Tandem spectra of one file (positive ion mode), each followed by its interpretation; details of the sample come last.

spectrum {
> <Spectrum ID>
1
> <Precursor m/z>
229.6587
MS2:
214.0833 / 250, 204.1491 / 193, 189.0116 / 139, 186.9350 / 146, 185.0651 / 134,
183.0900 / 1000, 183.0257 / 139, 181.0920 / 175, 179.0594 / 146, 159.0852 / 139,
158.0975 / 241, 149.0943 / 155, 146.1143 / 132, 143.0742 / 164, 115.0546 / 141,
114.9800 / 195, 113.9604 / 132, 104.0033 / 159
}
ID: No confident match or formula. Elutes at 3.0 min.

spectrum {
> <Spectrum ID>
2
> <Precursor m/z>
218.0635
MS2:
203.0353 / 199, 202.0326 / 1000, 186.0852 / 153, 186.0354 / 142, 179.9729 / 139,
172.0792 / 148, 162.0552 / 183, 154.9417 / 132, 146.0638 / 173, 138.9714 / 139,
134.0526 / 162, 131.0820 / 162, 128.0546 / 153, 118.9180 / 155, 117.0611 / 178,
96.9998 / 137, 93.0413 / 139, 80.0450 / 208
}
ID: Ion C12H12NOS+, likely [M+H]+ of C12H11NOS; structure open. Much of the strong signal is not assigned to this ion. Elutes at 3.8 min.

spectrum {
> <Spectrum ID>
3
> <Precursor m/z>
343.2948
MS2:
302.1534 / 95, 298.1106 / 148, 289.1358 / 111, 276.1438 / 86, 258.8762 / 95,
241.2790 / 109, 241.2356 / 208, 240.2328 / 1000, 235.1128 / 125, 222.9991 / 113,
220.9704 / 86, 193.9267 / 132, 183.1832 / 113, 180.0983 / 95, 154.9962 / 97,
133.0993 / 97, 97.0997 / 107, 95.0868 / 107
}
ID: Best ion formula, uncertain: C19H39N2O3+. Elutes at 5.5 min.

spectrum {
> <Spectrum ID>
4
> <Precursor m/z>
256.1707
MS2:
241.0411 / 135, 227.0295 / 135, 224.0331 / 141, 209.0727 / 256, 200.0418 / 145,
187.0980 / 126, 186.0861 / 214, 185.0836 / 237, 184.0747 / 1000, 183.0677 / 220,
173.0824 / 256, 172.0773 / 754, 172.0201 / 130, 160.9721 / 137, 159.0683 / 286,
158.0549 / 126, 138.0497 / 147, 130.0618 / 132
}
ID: No confident match or formula. Elutes at 5.6 min.

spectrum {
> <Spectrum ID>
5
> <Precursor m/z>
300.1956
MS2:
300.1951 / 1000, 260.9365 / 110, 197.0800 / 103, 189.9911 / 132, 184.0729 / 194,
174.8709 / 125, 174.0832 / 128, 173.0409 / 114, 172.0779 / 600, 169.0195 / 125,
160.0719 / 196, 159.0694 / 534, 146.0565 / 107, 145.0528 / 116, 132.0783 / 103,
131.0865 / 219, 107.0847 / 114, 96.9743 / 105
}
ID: Low-mass fragments fit 131.0865 C10H11+. Elutes at 5.7 min.

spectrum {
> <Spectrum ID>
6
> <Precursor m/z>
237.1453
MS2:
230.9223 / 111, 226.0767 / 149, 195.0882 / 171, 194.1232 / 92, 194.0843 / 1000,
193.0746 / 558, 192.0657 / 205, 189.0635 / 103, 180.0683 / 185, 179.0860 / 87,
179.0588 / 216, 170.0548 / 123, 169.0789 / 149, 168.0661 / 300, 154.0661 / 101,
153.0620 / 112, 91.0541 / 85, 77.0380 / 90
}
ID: No confident match or formula. Elutes at 5.9 min.

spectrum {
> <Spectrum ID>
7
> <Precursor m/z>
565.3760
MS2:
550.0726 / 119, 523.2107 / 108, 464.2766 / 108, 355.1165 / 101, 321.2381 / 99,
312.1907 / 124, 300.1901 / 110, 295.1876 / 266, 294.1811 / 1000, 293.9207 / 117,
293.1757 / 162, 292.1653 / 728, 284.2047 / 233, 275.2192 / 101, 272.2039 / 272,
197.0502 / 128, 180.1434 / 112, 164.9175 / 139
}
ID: Best ion formula, uncertain: C36H50N2NaO2+. Another ion of the same compound would help confirm this. Elutes at 6.2 min.
Fragment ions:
- 292.1653 = C18H23NNaO+
- 294.1811 = C18H25NNaO+
- 312.1907 = C18H27NNaO2+
- 464.2766 = C30H37N2NaO+•

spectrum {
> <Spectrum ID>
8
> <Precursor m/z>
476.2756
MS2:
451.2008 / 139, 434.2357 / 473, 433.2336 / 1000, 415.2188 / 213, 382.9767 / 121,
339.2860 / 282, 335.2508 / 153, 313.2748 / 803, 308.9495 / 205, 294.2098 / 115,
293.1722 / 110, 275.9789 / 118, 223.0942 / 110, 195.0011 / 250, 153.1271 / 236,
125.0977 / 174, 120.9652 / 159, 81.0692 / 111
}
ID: Probably LPE 16:0, C21H44NO7P, as [M+Na]+. Elutes at 6.8 min.
Fragment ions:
- 81.0692 = C6H9+
- 153.1271 = C10H17O+
- 195.0011 = C3H9NaO6P+
- 313.2748 = C19H37O3+
- 339.2860 = C19H40NaO3+
- 415.2188 = C19H37NaO6P+
- 433.2336 = C19H39NaO7P+

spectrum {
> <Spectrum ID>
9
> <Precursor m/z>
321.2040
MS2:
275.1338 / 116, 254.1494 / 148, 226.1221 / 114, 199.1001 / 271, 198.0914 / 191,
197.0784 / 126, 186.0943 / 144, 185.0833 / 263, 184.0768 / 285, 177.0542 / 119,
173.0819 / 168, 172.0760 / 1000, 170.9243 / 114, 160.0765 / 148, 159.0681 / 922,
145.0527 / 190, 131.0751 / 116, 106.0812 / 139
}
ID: No annotation. Elutes at 6.9 min.

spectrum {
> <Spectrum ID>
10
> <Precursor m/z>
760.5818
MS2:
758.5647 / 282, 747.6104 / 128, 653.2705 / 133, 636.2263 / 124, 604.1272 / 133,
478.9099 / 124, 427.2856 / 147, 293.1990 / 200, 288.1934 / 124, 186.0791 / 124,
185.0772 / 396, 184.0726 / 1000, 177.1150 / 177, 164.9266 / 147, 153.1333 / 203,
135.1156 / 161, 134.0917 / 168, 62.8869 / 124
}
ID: Best ion formula, uncertain: C42H83NO8P+. Elutes at 7.1 min.

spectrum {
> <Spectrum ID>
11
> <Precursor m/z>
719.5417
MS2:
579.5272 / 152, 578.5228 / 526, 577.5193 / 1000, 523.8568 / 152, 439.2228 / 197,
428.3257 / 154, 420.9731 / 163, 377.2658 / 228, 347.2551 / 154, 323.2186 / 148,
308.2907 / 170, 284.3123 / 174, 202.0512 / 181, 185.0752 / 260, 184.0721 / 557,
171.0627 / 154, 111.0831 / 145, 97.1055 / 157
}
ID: Mass differences fit C2H8NO4P to 578.5228. Elutes at 8.3 min.

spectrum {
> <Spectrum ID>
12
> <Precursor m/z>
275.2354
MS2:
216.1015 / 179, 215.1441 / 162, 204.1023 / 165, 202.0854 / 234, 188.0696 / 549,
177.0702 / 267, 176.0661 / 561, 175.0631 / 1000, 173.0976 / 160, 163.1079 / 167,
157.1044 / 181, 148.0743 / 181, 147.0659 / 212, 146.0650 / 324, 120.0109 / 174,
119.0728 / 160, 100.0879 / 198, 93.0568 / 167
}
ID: Best ion formula, uncertain: C19H31O+. A better scan would help confirm this. Much of the strong signal is not assigned to this ion. Elutes at 8.9 min.

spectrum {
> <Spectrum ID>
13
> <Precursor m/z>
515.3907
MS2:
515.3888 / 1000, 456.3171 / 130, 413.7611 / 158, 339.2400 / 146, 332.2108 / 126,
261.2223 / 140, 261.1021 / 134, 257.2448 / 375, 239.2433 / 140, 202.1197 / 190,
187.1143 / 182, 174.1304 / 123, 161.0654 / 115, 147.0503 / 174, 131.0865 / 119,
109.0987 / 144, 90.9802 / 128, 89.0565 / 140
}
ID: Mass differences fit C3H9N to 456.3171. Low-mass fragments fit 131.0865 C10H11+. Elutes at 9.1 min.

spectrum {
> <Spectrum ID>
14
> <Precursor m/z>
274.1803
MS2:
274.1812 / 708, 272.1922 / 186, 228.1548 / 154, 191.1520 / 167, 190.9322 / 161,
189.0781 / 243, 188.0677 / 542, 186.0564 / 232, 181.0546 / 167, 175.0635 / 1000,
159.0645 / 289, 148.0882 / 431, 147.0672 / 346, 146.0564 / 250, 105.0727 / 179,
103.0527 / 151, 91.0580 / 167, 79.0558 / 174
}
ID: Ion C17H24NO2+, likely [M+H]+ of C17H23NO2; structure open. Much of the strong signal is not assigned to this ion. Elutes at 9.3 min.

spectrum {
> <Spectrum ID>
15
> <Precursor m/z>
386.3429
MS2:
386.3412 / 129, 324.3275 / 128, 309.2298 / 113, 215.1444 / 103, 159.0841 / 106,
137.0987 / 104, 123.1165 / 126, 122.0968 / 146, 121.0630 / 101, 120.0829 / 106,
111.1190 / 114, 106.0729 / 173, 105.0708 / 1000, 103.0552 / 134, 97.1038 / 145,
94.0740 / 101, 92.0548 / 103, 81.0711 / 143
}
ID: Ion C26H44NO+, likely [M+H]+ of C26H43NO; structure open. Elutes at 9.7 min.

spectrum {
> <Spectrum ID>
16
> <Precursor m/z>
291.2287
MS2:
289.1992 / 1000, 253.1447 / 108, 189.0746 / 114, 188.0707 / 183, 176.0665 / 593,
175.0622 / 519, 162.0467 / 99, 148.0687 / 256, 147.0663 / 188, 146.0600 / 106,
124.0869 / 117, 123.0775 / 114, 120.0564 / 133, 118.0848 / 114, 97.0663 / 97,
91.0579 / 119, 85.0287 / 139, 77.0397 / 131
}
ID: Low-mass fragments fit 85.0287 C4H5O2+, 77.0397 C6H5+. Elutes at 10.2 min.

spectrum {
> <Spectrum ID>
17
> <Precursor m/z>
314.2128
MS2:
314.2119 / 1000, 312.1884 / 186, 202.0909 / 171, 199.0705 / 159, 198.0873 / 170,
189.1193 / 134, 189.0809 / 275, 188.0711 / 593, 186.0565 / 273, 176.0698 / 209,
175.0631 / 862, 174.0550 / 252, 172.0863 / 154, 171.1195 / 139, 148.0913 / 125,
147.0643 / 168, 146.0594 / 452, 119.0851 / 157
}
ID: Best ion formula, uncertain: C20H28NO2+. Elutes at 10.6 min.

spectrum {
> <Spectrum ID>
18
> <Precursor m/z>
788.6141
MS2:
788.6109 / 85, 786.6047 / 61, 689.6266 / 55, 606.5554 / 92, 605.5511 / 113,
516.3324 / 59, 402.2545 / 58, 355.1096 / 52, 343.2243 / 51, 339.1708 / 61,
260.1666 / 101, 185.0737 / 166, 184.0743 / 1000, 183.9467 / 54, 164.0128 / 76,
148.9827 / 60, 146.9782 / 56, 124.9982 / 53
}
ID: Ion C44H87NO8P+, likely [M+H]+ of C44H86NO8P; structure open. Elutes at 11.0 min.
Fragment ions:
- 339.1708 = C18H28O4P+
- 605.5511 = C39H73O4+

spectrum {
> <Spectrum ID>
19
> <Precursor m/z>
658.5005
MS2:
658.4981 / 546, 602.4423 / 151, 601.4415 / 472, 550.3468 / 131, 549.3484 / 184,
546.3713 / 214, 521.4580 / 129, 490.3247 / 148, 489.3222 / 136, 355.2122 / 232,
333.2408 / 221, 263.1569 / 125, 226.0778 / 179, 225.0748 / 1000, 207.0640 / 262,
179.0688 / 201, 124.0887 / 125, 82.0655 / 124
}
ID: Low-mass fragments fit 82.0655 C5H8N+. Elutes at 12.2 min.

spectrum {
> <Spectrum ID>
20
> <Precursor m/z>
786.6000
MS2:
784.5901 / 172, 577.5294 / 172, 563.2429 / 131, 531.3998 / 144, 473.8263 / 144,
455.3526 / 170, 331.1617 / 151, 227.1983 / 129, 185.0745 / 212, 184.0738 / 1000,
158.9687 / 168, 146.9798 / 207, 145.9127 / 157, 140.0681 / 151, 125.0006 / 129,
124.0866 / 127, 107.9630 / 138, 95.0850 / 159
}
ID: Best ion formula, uncertain: C44H85NO8P+. Elutes at 12.7 min.

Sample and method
Source: Pseudomonas aeruginosa
Instrument: maXis
Study design: Pseudomonas aeruginosa strains were grown as cultures with or without bicarbonate, and the agar medium was sampled at positions through its depth and width (3D sectioning) for metabolomics. The design compares several strains (PAO1, PA14, and two cystic fibrosis isolates) with and without bicarbonate, along with medium controls.
Sample metadata: strain: PACF08; treatment: bicarbonate
Project: Bicarbonate and Pseudomonas 3D
Repository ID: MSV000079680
